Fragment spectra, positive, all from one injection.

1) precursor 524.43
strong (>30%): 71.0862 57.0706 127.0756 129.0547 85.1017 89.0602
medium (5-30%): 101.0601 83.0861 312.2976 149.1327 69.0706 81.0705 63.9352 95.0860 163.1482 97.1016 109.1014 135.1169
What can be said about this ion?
Small ions: 163.1482 C12H19+, 149.1327 C11H17+, 135.1169 C10H15+, 129.0547 C6H9O3+, 127.0756 C7H11O2+, 109.1014 C8H13+, 101.0601 C5H9O2+, 97.1016 C7H13+, 95.0860 C7H11+, 89.0602 C4H9O2+, 85.1017 C6H13+, 83.0861 C6H11+, 81.0705 C6H9+, 71.0862 C5H11+, 69.0706 C5H9+. RT 511 s.

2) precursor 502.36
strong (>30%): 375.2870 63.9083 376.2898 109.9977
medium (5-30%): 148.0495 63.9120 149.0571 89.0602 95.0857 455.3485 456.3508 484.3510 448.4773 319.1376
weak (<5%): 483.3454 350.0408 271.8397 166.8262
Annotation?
Small ions: 95.0857 C7H11+, 89.0602 C4H9O2+. RT 511 s.

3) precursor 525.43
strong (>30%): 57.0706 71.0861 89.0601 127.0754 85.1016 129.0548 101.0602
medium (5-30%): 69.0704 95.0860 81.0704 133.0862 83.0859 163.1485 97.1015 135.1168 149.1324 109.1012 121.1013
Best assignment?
Small ions: 163.1485 C12H19+, 149.1324 C11H17+, 135.1168 C10H15+, 129.0548 C6H9O3+, 127.0754 C7H11O2+, 109.1012 C8H13+, 101.0602 C5H9O2+, 97.1015 C7H13+, 95.0860 C7H11+, 89.0601 C4H9O2+, 85.1016 C6H13+, 83.0859 C6H11+, 81.0704 C6H9+, 71.0861 C5H11+, 69.0704 C5H9+. RT 511 s.

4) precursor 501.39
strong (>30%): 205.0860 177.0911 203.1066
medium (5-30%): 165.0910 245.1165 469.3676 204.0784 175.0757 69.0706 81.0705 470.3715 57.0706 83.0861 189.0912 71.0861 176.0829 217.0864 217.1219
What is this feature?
Small ions: 83.0861 C6H11+, 81.0705 C6H9+, 71.0861 C5H11+. RT 568 s.

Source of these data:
Sample origin: Euphorbiaceae
MS platform: Q-Exactive Plus
Preparation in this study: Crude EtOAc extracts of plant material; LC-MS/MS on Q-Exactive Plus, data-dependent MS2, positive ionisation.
Setting: New Caledonia
Method: Q-Exactive Plus, ddMS2, positive mode
Extract: ethyl acetate
Material: plant crude extract
Data set: New Caledonian Euphorbiaceae part2
MassIVE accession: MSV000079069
